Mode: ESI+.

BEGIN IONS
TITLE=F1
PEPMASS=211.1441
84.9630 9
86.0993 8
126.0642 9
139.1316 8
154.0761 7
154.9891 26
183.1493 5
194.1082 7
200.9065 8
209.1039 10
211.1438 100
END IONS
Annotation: Tentative composition C11H19N2O2+. Retention 167 s.

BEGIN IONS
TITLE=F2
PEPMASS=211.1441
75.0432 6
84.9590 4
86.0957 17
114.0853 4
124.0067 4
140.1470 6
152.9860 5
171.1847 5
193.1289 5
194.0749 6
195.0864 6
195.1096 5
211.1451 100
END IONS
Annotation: Likely formula C11H18N2O2 ([M+H]+, ion C11H19N2O2+). Retention 177 s.

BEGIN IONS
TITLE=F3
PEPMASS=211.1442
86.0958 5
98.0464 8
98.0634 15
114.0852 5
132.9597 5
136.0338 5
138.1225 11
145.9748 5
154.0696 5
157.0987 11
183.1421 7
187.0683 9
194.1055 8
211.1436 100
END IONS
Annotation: Composition C11H19N2O2+; not identified further. A better scan would help confirm this. Retention 166 s.

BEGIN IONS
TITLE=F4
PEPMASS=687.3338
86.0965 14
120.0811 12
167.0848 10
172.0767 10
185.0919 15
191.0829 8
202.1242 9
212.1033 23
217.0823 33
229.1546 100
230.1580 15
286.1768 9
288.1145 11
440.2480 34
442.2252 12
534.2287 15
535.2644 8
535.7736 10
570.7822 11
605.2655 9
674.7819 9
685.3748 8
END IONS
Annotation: Fragments with one fitting formula: 120.0811 C8H10N+, 86.0965 C5H12N+. Retention 163 s.

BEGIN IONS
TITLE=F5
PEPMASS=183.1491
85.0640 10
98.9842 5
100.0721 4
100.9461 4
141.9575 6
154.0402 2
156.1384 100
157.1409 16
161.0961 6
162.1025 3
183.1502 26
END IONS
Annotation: Likely formula C10H18N2O ([M+H]+, ion C10H19N2O+). A better scan would help confirm this. Retention 167 s.
Peak formulas, by exact mass: 85.0640 C5H9O+ (C5H10N2 lost); 156.1384 C9H18NO+ (HCN lost); 183.1502 C10H19N2O+ precursor

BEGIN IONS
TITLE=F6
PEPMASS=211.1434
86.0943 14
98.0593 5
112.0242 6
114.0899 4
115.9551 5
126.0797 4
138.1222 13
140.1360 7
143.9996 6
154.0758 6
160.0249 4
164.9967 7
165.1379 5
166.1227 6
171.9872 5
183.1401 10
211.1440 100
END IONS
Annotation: Tentative composition C11H19N2O2+. Retention 180 s.

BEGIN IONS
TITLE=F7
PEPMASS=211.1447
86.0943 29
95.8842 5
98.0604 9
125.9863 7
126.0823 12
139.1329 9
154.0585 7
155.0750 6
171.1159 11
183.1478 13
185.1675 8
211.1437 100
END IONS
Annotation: Tentative composition C11H19N2O2+. Retention 165 s.

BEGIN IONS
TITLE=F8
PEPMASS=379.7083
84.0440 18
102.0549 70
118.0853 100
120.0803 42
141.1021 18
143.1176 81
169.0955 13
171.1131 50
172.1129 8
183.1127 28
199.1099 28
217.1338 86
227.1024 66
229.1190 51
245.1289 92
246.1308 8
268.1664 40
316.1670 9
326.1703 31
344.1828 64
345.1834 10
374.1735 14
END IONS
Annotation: Fragments with one fitting formula: 172.1129 C12H14N+, 120.0803 C8H10N+, 118.0853 C5H12NO2+, 102.0549 C4H8NO2+, 84.0440 C4H6NO+. Commonly read as 120.0803 (phenylalanine immonium), 84.0440 (glutamate or glutamine fragment), though other structures fit. Retention 159 s.

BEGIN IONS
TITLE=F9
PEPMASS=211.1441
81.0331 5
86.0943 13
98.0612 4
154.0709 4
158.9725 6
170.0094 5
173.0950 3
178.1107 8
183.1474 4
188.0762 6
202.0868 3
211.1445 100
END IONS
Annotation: Likely formula C11H18N2O2 ([M+H]+, ion C11H19N2O2+). Retention 173 s.

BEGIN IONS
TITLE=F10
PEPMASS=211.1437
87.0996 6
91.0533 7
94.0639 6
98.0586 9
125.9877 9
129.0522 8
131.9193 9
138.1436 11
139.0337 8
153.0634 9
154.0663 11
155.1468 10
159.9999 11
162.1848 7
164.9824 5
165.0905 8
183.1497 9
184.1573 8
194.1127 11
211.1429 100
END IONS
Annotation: Tentative composition C11H19N2O2+. Retention 174 s.

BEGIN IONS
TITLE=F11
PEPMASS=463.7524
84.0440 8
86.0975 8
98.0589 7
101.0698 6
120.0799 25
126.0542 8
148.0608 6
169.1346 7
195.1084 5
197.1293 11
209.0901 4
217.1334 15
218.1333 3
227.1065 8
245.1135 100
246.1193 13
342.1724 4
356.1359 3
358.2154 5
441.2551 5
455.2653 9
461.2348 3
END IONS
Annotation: Fragments with one fitting formula: 101.0698 C4H9N2O+, 84.0440 C4H6NO+. Retention 160 s.

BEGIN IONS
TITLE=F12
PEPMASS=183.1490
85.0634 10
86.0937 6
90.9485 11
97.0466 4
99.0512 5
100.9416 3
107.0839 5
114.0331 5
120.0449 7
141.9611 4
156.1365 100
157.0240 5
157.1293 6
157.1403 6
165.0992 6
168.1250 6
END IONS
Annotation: Composition C10H19N2O+; not identified further. A better scan would help confirm this. Much of the strong signal is not assigned to this ion. Retention 166 s.

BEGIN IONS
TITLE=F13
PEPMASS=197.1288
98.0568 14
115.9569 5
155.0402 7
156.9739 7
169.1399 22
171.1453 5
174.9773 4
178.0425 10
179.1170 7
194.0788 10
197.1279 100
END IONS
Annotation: Tentative composition C10H17N2O2+. A better scan would help confirm this. Retention 171 s.

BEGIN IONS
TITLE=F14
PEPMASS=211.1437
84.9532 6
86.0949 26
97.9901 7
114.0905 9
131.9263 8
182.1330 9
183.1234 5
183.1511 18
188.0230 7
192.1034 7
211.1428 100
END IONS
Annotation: Likely formula C11H18N2O2 ([M+H]+, ion C11H19N2O2+). Retention 174 s.

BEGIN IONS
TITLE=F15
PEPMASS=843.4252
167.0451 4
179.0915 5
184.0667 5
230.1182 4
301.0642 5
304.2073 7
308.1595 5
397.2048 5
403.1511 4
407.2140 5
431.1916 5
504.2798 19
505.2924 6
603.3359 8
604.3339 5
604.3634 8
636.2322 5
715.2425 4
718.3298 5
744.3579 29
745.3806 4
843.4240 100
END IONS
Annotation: Likely formula C38H60N8O12 ([M+Na]+, ion C38H60N8NaO12+). This ion alone may not settle the call. Retention 164 s.
Peak formulas, by exact mass: 230.1182 C14H16NO2+; 744.3579 C35H50N7O11+ (C3H10NNaO lost); 843.4240 C38H60N8NaO12+ precursor

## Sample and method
Species named by the depositors: Homo sapiens
Instrument: maXis
Study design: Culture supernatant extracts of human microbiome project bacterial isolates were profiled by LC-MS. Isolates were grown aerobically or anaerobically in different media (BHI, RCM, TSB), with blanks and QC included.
Medium: brain heart infusion broth
Setting: aerobic
Material: culture supernatant
Method: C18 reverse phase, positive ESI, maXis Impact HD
Extract: SPE, 100% methanol elution
Strain: Streptococcus parasanguinis CC87K
Dataset: HMP cultures full set
Keywords: bacteria, cultures, gut
